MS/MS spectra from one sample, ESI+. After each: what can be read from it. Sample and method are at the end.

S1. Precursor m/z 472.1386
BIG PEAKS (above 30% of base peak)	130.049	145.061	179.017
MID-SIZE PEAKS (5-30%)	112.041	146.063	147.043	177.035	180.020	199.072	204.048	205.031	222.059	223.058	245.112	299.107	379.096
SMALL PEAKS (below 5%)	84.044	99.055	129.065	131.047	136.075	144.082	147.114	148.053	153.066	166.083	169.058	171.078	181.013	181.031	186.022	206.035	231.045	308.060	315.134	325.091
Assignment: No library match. No confident formula. Small ions: 145.061 C5H9N2O3+, 130.049 C5H8NO3+. Elutes at 1.6 min.

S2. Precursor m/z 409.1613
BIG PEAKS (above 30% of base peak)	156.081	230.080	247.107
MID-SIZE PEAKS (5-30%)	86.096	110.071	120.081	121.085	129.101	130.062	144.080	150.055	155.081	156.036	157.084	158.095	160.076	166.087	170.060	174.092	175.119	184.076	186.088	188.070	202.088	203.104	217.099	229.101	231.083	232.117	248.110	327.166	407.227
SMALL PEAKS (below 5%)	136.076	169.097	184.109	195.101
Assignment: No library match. No confident formula. Precursor loses C6H10O5 to 247.107. Small ions: 156.081 C11H10N+, 155.081 C7H11N2O2+, 120.081 C8H10N+, 110.071 C5H8N3+, 86.096 C5H12N+. Elutes at 1.6 min.

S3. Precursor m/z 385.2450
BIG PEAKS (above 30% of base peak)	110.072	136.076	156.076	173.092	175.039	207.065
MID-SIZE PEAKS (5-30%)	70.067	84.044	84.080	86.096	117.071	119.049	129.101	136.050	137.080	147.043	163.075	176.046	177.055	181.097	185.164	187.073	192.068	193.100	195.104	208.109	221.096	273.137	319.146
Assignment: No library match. No confident formula. Small ions: 173.092 C7H13N2O3+, 136.076 C8H10NO+, 119.049 C8H7O+, 86.096 C5H12N+, 84.044 C4H6NO+. Often a marker: 136.076 (tyrosine immonium), 86.096 (leucine or isoleucine immonium); isomers are possible. Elutes at 1.6 min.

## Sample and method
Source given for the study: food metagenome
Acquired on: maXis
Material: Frederick (purple) passion fruit
Method: dilution 1x
Data set: GFOP - subsets - Qemistree
Repository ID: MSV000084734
